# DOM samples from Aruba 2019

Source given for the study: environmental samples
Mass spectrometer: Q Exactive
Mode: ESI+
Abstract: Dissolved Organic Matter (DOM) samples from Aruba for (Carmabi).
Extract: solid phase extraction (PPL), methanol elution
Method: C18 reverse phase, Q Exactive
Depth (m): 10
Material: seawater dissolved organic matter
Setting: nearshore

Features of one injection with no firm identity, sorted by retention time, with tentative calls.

{"spectrumId": 1, "precursorCharge": "1+", "parentMz": 326.2324, "rtS": 392, "data": [[76.0399,100,"C2H6NO2+"],[79.0548,27,"C6H7+"],[81.0704,72,"C6H9+"],[83.0861,5,"C6H11+"],[85.0653,11,"C5H9O+"],[91.0546,20,"C7H7+"],[93.0703,33,"C7H9+"],[95.0859,29,"C7H11+"],[97.0652,7,"C6H9O+"],[99.0808,5,"C6H11O+"],[105.0702,33,"C8H9+"],[107.0858,36,"C8H11+"],[109.1014,13,"C8H13+"],[119.0857,26,"C9H11+"],[121.1013,34,"C9H13+"],[123.1170,16,"C9H15+"],[131.0855,14,"C10H11+"],[133.1012,16,"C10H13+"],[135.1168,29,"C10H15+"],[137.1324,8,"C10H17+"],[142.0498,5,"C6H8NO3+"],[145.1012,15,"C11H13+"],[147.1167,97,"C11H15+"],[149.0962,5,"C10H13O+"],[149.1324,22,"C11H17+"],[159.1168,13,"C12H15+"],[161.1325,6,"C12H17+"],[165.1273,57,"C11H17O+"],[173.1324,13,"C13H17+"],[194.1538,31,"C12H20NO+"],[205.1952,7,"C15H25+"],[215.1793,38,"C16H23+"],[222.1485,6,"C13H20NO2+"],[233.1899,28,"C16H25O+ loss of C2H7NO3"],[240.1592,83,"C13H22NO3+ loss of C5H10O"],[308.2216,8,"C18H30NO3+ loss of H2O"]]}
Assignment: Tentatively the lipid FA 16:2;O amide of glycine (C18H31NO4, [M+H]+). (p = 0.67)

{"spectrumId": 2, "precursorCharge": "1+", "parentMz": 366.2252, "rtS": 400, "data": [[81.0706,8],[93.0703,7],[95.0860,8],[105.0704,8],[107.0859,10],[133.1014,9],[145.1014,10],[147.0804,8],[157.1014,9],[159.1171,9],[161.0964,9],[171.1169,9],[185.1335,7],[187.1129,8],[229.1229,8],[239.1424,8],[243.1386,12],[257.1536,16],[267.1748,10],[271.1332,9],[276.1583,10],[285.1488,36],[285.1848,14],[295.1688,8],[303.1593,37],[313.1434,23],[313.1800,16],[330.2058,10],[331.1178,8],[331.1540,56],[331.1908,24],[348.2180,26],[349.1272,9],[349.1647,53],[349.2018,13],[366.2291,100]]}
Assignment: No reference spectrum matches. Formula: undetermined. Mass differences fit 2 H2O to 330.2058. By mass alone: 171.1169 C13H15+, 159.1171 C12H15+, 157.1014 C12H13+, 147.0804 C10H11O+, 145.1014 C11H13+, 133.1014 C10H13+, 107.0859 C8H11+, 105.0704 C8H9+, 95.0860 C7H11+, 93.0703 C7H9+.

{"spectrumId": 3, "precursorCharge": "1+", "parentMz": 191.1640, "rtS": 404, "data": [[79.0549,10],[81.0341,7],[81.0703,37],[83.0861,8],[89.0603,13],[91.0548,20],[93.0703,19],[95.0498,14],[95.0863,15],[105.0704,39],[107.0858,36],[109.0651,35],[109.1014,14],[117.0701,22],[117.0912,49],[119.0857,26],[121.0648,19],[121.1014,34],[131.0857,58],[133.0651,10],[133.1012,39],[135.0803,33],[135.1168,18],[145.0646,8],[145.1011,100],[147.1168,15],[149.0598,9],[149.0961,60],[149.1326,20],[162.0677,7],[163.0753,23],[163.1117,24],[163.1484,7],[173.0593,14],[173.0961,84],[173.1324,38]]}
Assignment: Ion C10H23O3+, likely [M+H]+ of C10H22O3; structure open. Much of the strong signal is not assigned to this ion.

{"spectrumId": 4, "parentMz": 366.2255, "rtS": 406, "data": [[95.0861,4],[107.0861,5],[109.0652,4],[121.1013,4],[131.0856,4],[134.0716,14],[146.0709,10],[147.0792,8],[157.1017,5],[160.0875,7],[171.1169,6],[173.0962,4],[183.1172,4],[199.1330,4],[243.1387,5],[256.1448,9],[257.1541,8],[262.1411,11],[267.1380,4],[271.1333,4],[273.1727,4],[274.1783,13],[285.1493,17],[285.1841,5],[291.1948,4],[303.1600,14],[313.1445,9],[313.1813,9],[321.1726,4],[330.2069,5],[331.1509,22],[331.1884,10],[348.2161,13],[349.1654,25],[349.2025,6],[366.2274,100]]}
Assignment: Ion formula probably C18H33NNaO5+. Another ion of the same compound would help confirm this.

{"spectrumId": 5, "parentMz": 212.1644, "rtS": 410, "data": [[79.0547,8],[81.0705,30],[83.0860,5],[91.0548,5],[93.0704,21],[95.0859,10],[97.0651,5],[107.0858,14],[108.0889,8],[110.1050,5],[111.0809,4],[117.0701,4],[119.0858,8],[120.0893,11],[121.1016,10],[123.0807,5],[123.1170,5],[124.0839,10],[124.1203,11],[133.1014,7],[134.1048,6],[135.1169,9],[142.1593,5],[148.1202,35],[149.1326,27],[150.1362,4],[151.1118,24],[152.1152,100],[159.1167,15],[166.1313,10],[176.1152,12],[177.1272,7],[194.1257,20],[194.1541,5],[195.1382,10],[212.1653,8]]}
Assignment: Ion formula C12H22NO2+; adduct and structure open. Much of the strong signal is not assigned to this ion.

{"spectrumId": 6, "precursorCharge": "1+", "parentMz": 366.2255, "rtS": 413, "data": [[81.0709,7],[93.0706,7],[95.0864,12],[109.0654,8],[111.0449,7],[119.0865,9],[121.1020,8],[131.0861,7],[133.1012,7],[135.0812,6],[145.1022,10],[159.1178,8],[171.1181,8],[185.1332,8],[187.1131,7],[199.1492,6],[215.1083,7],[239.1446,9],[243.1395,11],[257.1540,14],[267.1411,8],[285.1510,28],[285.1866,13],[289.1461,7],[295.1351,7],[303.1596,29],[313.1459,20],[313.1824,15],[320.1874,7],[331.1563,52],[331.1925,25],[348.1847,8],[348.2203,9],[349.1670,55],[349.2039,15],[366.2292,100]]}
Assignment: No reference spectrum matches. Formula: undetermined. By mass alone: 133.1012 C10H13+, 131.0861 C10H11+, 109.0654 C7H9O+.

{"spectrumId": 7, "precursorCharge": "1+", "parentMz": 300.2167, "rtS": 417, "data": [[81.0706,2],[93.0704,2],[109.0652,3],[111.1172,5,"C8H15+"],[121.1016,2],[123.0811,2],[139.1118,20,"C9H15O+"],[144.1019,35,"C7H14NO2+"],[169.0860,6,"C9H13O3+"],[171.0650,5,"C8H11O4+"],[219.1381,4],[237.1485,4],[241.1434,100,"C13H21O4+ loss of C3H9N"],[247.1328,3],[265.1440,5],[283.1536,5],[300.2152,21,"C16H30NO4+ precursor"]]}
Assignment: Ion formula C16H30NO4+; adduct and structure open. Class: Fatty Acyls. (p = 1.00)

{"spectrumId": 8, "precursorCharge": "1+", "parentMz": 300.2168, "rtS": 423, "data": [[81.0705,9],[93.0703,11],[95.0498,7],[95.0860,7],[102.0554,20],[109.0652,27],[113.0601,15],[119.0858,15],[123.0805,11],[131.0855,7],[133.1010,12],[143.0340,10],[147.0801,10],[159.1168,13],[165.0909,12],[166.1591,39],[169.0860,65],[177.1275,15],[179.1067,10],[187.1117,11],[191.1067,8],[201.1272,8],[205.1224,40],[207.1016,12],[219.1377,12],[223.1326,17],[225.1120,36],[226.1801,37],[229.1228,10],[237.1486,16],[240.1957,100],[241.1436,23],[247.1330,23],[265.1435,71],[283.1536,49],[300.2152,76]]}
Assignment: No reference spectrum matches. Formula: undetermined. Mass differences fit C3H9N to 241.1436, C2H4O2 to 240.1957. By mass alone: 166.1591 C11H20N+, 143.0340 C6H7O4+, 123.0805 C8H11O+, 113.0601 C6H9O2+, 109.0652 C7H9O+, 102.0554 C4H8NO2+, 95.0860 C7H11+, 93.0703 C7H9+.

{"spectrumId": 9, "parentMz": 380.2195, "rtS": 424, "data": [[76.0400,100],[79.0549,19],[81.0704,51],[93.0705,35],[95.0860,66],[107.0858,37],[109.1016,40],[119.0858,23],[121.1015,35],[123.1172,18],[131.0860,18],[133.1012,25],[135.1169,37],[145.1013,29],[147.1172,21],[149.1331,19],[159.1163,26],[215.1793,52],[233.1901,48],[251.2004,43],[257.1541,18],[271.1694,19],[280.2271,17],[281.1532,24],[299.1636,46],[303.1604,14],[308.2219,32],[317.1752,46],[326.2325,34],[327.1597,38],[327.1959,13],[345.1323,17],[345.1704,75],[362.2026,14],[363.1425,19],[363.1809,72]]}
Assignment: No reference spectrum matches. Formula: undetermined. By mass alone: 149.1331 C11H17+, 147.1172 C11H15+, 145.1013 C11H13+, 135.1169 C10H15+, 133.1012 C10H13+, 131.0860 C10H11+, 123.1172 C9H15+, 121.1015 C9H13+, 119.0858 C9H11+, 109.1016 C8H13+, 107.0858 C8H11+, 95.0860 C7H11+, 93.0705 C7H9+, 81.0704 C6H9+.

{"spectrumId": 10, "precursorCharge": "1+", "parentMz": 442.3374, "rtS": 426, "data": [[87.0446,3],[97.0653,2],[99.0809,5,"C6H11O+"],[101.0965,3],[115.0756,13,"C6H11O2+"],[117.0912,100,"C6H13O2+"],[175.1329,40,"C9H19O3+"],[233.1746,16,"C12H25O4+"],[251.1851,6,"C12H27O5+"],[291.2166,3],[425.3108,12,"C21H45O8+ loss of NH3"]]}
Assignment: Likely PPG (7), CC(O)COC(C)COC(C)COC(C)COC(C)COC(C)COC(C)CO (C21H44O8, [M+NH4]+). (p = 0.76).
Candidates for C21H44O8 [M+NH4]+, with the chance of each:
  PPG (7), CC(O)COC(C)COC(C)COC(C)COC(C)COC(C)COC(C)CO, p=76%
  CC(O)COCC(C)OCC(C)OCC(C)OCC(C)OCC(C)OCC(C)O, p=4%
  something else, p=20%

{"spectrumId": 11, "precursorCharge": "1+", "parentMz": 326.2325, "rtS": 426, "data": [[76.0400,77,"C2H6NO2+"],[81.0705,67,"C6H9+"],[85.0654,38,"C5H9O+"],[93.0703,34,"C7H9+"],[95.0860,63,"C7H11+"],[105.0703,27,"C8H9+"],[107.0859,53,"C8H11+"],[109.1015,53,"C8H13+"],[119.0857,29,"C9H11+"],[121.1014,35,"C9H13+"],[123.0805,30,"C8H11O+"],[123.1169,33,"C9H15+"],[125.0965,23,"C8H13O+"],[131.0857,25,"C10H11+"],[133.1013,43,"C10H13+"],[135.1170,37,"C10H15+"],[137.0963,26,"C9H13O+"],[145.0650,36,"C10H9O+"],[145.1015,29,"C11H13+"],[149.0964,22,"C10H13O+"],[149.1321,25,"C11H17+"],[161.1325,23,"C12H17+"],[165.0913,23,"C10H13O2+"],[175.1118,24,"C12H15O+"],[203.1071,47],[215.1797,27,"C16H23+"],[231.1383,24,"C15H19O2+ loss of C3H13NO2"],[233.1900,27,"C16H25O+ loss of C2H7NO3"],[245.1533,53,"C16H21O2+ loss of C2H11NO2"],[251.2003,100,"C16H27O2+ loss of C2H5NO2"],[263.1650,34,"C16H23O3+ loss of C2H9NO"],[273.1486,46],[291.1230,23],[291.1590,77],[291.1950,30,"C18H27O3+ loss of H2O + NH3"],[309.1694,64]]}
Assignment: Tentatively the lipid FA 16:2;O amide of glycine (C18H31NO4, [M+H]+). (p = 0.57)

{"spectrumId": 12, "precursorCharge": "1+", "parentMz": 442.3375, "rtS": 433, "data": [[76.0400,5],[81.0706,9,"C6H9+"],[85.0653,7,"C5H9O+"],[87.0447,6,"C4H7O2+"],[93.0706,6,"C7H9+"],[95.0860,7,"C7H11+"],[97.0654,9,"C6H9O+"],[99.0811,16,"C6H11O+"],[101.0966,6,"C6H13O+"],[105.0703,5,"C8H9+"],[109.0652,6,"C7H9O+"],[109.1018,11,"C8H13+"],[111.0808,5,"C7H11O+"],[115.0757,22,"C6H11O2+"],[117.0913,100,"C6H13O2+"],[119.0859,6,"C9H11+"],[121.1015,11,"C9H13+"],[123.0808,8,"C8H11O+"],[125.0969,5,"C8H13O+"],[135.0808,5,"C9H11O+"],[137.0964,5,"C9H13O+"],[147.1167,5,"C11H15+"],[149.0962,5,"C10H13O+"],[151.0756,5,"C9H11O2+"],[157.1221,6,"C9H17O2+"],[175.1329,48,"C9H19O3+"],[233.1747,22,"C12H25O4+"],[269.1522,5],[283.1705,6],[315.1960,5],[343.1920,8],[361.2007,8],[389.1962,11],[389.2377,5],[407.2118,6],[425.3071,16]]}
Assignment: Likely PPG (7), CC(O)COC(C)COC(C)COC(C)COC(C)COC(C)COC(C)CO or a close isomer (C21H44O8, [M+NH4]+). Class: Organooxygen compounds. (p = 0.75).
Candidates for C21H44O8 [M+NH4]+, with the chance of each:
  PPG (7), CC(O)COC(C)COC(C)COC(C)COC(C)COC(C)COC(C)CO, p=24%
  CC(O)COCC(C)OCC(C)OCC(C)OCC(C)OCC(C)OCC(C)O, p=3%
  OCCCOCCCOCCCOCCCOCCCOCCCOCCCO, p=3%
  something else, p=70%

{"spectrumId": 13, "precursorCharge": "1+", "parentMz": 192.1382, "rtS": 441, "data": [[91.0547,5,"C7H7+ (piece *c1cccc(C)c1)"],[100.0761,17,"C5H10NO+ (piece *C(=O)N(CC)CC)"],[109.0650,2],[119.0493,88,"C8H7O+ (piece *C(=O)c1cccc(C)c1)"],[192.1381,100,"C12H18NO+ precursor"]]}
Assignment: Likely DEET, CCN(CC)C(=O)c1cccc(C)c1 (C12H17NO, [M+H]+). (p = 0.73).
Candidates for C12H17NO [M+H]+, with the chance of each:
  DEET, CCN(CC)C(=O)c1cccc(C)c1, p=73%
  something else, p=27%

{"spectrumId": 14, "precursorCharge": "1+", "parentMz": 344.1491, "rtS": 461, "data": [[76.0399,73],[79.0548,14,"C6H7+"],[81.0705,49,"C6H9+"],[83.0861,11,"C6H11+"],[91.0547,14,"C7H7+"],[93.0704,23,"C7H9+"],[95.0860,82,"C7H11+"],[107.0858,15,"C8H11+"],[109.1015,52,"C8H13+"],[119.0857,13,"C9H11+"],[121.1014,23,"C9H13+"],[123.1170,16,"C9H15+"],[129.0701,12,"C10H9+"],[131.0856,11,"C10H11+"],[133.1012,13,"C10H13+"],[135.1169,20,"C10H15+"],[137.0597,24,"C8H9O2+"],[145.1011,14,"C11H13+"],[147.0440,9,"C9H7O2+"],[149.1325,13,"C11H17+"],[157.0648,24,"C11H9O+"],[159.1168,12,"C12H15+"],[185.0598,36,"C12H9O2+"],[215.1795,25],[221.0959,43,"C16H13O+"],[233.1900,34],[235.1116,14,"C17H15O+"],[251.2005,77],[263.1066,16,"C18H15O2+ loss of CH7NO3"],[269.2108,11],[280.2270,26],[281.1169,9,"C18H17O3+ loss of CH5NO2"],[308.2218,29],[309.1120,100,"C19H17O4+ loss of H2O + NH3"],[326.2322,59],[327.1226,34,"C19H19O5+ loss of NH3"]]}
Assignment: Ion formula probably C19H22NO5+. (p = 0.90)

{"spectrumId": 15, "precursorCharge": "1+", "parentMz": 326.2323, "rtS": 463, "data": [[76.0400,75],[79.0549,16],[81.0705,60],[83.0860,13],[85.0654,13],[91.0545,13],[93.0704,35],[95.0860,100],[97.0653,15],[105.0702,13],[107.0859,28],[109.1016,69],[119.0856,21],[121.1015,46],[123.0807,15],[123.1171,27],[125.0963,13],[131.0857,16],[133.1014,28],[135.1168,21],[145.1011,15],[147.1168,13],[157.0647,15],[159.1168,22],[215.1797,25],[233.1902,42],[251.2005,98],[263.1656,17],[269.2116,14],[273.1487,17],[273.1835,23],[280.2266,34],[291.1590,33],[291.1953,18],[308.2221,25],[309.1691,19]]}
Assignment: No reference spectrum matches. Formula: undetermined. Mass differences fit H2O to 308.2221, H2O + NH3 to 291.1953, CH2O2 to 280.2266, C2H5NO2 to 251.2005. By mass alone: 147.1168 C11H15+, 135.1168 C10H15+, 133.1014 C10H13+, 125.0963 C8H13O+, 123.1171 C9H15+, 123.0807 C8H11O+, 121.1015 C9H13+, 119.0856 C9H11+, 109.1016 C8H13+, 107.0859 C8H11+, 105.0702 C8H9+, 97.0653 C6H9O+, 95.0860 C7H11+, 93.0704 C7H9+, 91.0545 C7H7+, 83.0860 C6H11+.

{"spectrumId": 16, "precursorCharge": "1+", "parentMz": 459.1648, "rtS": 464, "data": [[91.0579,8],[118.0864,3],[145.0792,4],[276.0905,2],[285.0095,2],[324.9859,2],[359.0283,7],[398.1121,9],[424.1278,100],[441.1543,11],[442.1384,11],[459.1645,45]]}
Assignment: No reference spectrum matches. Formula: undetermined. Mass differences fit NH3 to 442.1384, H2O to 441.1543, H2O + NH3 to 424.1278.
